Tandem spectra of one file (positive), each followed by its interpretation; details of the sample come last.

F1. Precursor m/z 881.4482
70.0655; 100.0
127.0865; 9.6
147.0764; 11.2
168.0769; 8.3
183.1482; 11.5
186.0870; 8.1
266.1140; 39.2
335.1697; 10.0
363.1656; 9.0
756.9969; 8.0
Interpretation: Fragments with one fitting formula: 168.0769 C7H10N3O2+, 147.0764 C5H11N2O3+, 127.0865 C6H11N2O+, 70.0655 C4H8N+. Often a marker: 70.0655 (proline immonium); isomers are possible. Retention 2.1 min.

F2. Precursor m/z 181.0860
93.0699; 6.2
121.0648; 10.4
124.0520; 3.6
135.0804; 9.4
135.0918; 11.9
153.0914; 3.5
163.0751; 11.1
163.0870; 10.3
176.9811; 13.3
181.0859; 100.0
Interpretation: Neutral losses: H2O to 163.0751, CO to 153.0914, CH2O2 to 135.0804, C2H4O2 to 121.0648. Fragments with one fitting formula: 153.0914 C9H13O2+, 135.0918 C8H11N2+, 135.0804 C9H11O+, 121.0648 C8H9O+, 93.0699 C7H9+. Retention 2.1 min.

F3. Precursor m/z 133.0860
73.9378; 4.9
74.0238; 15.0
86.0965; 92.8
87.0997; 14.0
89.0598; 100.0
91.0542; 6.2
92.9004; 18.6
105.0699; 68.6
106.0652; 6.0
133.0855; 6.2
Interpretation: Fragments with one fitting formula: 89.0598 C4H9O2+, 74.0238 C2H4NO2+. Often a marker: 89.0598 (polyethylene glycol unit); isomers are possible. Retention 2.2 min.

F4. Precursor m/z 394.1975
70.0655; 4.8 (C4H8N+)
86.0965; 90.1 (C5H12N+)
120.0808; 100.0 (C8H10N+)
121.0842; 3.2
233.1648; 66.1 (C14H21N2O+ loss of C5H7NO5)
234.1678; 4.1
247.1290; 4.7 (C10H19N2O5+ loss of C9H9NO)
261.1597; 10.8 (C15H21N2O2+ loss of C4H7NO4)
Interpretation: Tentatively Ile-Phe-Asp, CCC(C)C(N)C(=O)NC(Cc1ccccc1)C(=O)NC(CC(=O)O)C(=O)O or a related isomer (C19H27N3O6, [M+H]+). Confidence 0.51. Retention 2.2 min.
Ranked candidates for C19H27N3O6 [M+H]+: Ile-Phe-Asp, CCC(C)C(N)C(=O)NC(Cc1ccccc1)C(=O)NC(CC(=O)O)C(=O)O: 51% | Leu-Phe-Asp, CC(C)CC(N)C(=O)NC(Cc1ccccc1)C(=O)NC(CC(=O)O)C(=O)O: 9% | other: 40%

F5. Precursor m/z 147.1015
59.0496; 100.0 (C3H7O+ loss of C4H8O2)
84.0444; 42.9
89.0597; 90.0 (C4H9O2+ loss of C3H6O)
91.0543; 14.3
97.0075; 10.4
103.0755; 9.9 (C5H11O2+ loss of C2H4O)
124.0148; 29.1
128.9505; 25.0
130.0290; 30.6
130.0499; 34.3
Interpretation: C7H15O3+; most likely C7H14O3 as [M+H]+. No structure assigned. Confidence 0.74. Retention 2.0 min.
Ranked candidates for C7H14O3 [M+H]+: 2-(2-prop-1-en-2-yloxyethoxy)ethanol, C=C(C)OCCOCCO: 12% | 2-(2-prop-2-enoxyethoxy)ethanol, C=CCOCCOCCO: 11% | 1,4,7-trioxecane, C1COCCOCCOC1: 4% | 2,2-dimethyl-1,3,6-trioxocane, CC1(C)OCCOCCO1: 4% | other: 69%

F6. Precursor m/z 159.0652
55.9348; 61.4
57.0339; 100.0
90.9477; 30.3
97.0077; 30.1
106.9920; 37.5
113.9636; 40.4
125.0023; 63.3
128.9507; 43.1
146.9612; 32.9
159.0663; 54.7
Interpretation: Tentative composition C7H11O4+. This scan alone may not settle the call. Much of the strong signal is not assigned to this ion. Retention 2.1 min.

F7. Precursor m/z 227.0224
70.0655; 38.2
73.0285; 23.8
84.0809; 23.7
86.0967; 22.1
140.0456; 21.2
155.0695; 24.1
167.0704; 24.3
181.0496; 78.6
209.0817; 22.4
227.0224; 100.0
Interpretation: Fragments with one fitting formula: 140.0456 C5H6N3O2+, 73.0285 C3H5O2+. Retention 2.2 min.

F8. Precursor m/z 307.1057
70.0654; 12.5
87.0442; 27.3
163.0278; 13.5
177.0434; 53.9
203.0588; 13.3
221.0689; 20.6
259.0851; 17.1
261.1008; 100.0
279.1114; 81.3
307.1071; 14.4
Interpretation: Likely metal adduct ion. Confidence 0.57. Retention 2.0 min.

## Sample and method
Organism or sample type: Homo sapiens
MS platform: Q Exactive
This injection: material: saliva; extract: 80% methanol; time: waking
Title: SEED - Saliva Dataset
Keywords: saliva, human, SEED
Accession: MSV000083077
